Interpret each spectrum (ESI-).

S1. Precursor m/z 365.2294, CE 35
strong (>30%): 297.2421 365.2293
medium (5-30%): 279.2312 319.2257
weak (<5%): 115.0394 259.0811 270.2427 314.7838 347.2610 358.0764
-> Candidate ion formulas, none certain: C21H33O5- 0.22. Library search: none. The spectrum may be mixed. Observed at 2.0 min.

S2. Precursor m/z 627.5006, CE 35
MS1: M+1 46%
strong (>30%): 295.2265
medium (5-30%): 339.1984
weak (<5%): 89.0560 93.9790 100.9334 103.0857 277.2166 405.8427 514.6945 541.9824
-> Candidate ion formulas, none certain: C40H67O5- 0.57. The first would be C40H68O5 as [M-H]-. Under C40H67O5-: peaks explained: 339.1984 C22H27O3-, 295.2265 C18H31O3-, 277.2166 C18H29O2-. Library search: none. Observed at 2.0 min.

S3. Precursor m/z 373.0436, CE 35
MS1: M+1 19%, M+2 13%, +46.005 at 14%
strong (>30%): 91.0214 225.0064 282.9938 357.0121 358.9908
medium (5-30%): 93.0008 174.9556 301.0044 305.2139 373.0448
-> Candidate ion formulas, none certain: C12H13N4O8S- 0.14. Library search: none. Observed at 2.1 min.

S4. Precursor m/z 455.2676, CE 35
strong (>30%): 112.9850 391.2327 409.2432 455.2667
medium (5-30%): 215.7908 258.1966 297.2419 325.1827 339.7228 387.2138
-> Best ion formula, uncertain: C28H40O3P-. Another ion of the same compound would help confirm this. Some main peaks are unassigned, so the spectrum may be mixed. The spectrum may be mixed. Observed at 2.0 min.

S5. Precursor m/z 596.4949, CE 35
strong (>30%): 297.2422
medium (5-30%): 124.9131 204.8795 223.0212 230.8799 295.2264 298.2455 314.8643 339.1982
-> Best ion formula, uncertain: C36H67O6-. What was isolated is the M+1 isotope of that ion. The spectrum may be mixed. Observed at 2.1 min.

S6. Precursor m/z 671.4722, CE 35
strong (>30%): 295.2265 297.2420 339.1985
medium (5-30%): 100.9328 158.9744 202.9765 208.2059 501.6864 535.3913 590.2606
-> Ion C37H67O10-, likely [M+HCOO]- of C36H66O8; structure open. Another ion of the same compound would help confirm this. Observed at 2.1 min.
Peak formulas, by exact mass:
  295.2265: C18H31O3-
  297.2420: C18H33O3-

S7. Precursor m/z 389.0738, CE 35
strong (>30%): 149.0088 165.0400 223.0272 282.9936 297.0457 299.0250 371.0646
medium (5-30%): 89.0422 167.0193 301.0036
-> Mass differences fit H2O to 371.0646. Candidate ion formulas, none certain: C14H18N2O9P- 0.69. The first would be C14H19N2O9P as [M-H]-. Under C14H18N2O9P-: peaks explained: 371.0646 C14H16N2O8P-, 299.0250 C7H12N2O9P-, 297.0457 C8H14N2O8P-, 282.9936 C6H8N2O9P-, 223.0272 C9H8N2O3P-, 165.0400 C5H9O6-, 149.0088 C4H5O6-. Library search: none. The spectrum may be mixed. Observed at 2.0 min.

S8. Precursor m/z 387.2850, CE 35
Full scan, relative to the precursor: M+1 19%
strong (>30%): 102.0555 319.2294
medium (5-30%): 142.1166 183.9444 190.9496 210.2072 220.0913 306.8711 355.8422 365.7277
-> Candidate ion formulas, none certain: C20H39N2O5- 0.10. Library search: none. Observed at 2.0 min.

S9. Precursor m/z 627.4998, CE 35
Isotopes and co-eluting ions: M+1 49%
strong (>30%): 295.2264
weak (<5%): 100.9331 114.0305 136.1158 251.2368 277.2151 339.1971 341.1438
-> Candidate ion formulas, none certain: C40H67O5- 0.69. The first would be C40H68O5 as [M-H]-. Under C40H67O5-: main product ions: 295.2264 C18H31O3-, 277.2151 C18H29O2-. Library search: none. Observed at 2.1 min.

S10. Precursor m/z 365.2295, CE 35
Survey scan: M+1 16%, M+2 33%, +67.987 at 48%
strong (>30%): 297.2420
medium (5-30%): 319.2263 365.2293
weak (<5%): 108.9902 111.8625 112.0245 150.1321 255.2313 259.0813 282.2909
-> Candidate ion formulas, none certain: C21H33O5- 0.16. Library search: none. Observed at 2.1 min.

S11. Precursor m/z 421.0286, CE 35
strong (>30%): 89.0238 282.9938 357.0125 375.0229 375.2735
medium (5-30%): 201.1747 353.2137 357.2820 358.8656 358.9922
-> Mass differences fit CH2O2 to 375.0229, CH2O2 + H2O to 357.0125. No confident formula. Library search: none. The spectrum may be mixed. Observed at 2.0 min.

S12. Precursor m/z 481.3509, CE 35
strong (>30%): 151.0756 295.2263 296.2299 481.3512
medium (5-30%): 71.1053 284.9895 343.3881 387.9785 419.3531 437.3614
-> The ion is C28H49O6-. This scan alone may not settle the call. The spectrum may be mixed. Observed at 2.1 min.

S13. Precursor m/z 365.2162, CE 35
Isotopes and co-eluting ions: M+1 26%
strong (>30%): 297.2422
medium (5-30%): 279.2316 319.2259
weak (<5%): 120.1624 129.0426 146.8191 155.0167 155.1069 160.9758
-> Candidate ion formulas, none certain: C21H33O3S- 0.37. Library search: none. Observed at 2.0 min.

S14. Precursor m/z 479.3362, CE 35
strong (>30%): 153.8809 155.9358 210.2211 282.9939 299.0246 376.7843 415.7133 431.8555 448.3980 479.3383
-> The ion is C28H47O6-. This scan alone may not settle the call. Some main peaks are unassigned, so the spectrum may be mixed. The spectrum may be mixed. Observed at 2.1 min.

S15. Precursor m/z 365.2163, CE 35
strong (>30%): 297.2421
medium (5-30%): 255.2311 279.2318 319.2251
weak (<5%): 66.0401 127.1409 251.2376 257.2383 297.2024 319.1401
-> Candidate ion formulas, none certain: C21H33O3S- 0.14. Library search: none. The spectrum may be mixed. Observed at 2.1 min.

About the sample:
Source: Homo sapiens
MS platform: Obitrap ID-X Tribrid
Study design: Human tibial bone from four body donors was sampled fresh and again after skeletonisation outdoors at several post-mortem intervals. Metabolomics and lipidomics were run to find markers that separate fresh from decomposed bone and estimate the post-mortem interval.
Time: 2-10 days (fresh, pre-placement)
Clinical group: deceased body donor
Decomposition stage: Fresh
Material: tibial bone
Method: HILIC, negative ESI, metabolomics
Data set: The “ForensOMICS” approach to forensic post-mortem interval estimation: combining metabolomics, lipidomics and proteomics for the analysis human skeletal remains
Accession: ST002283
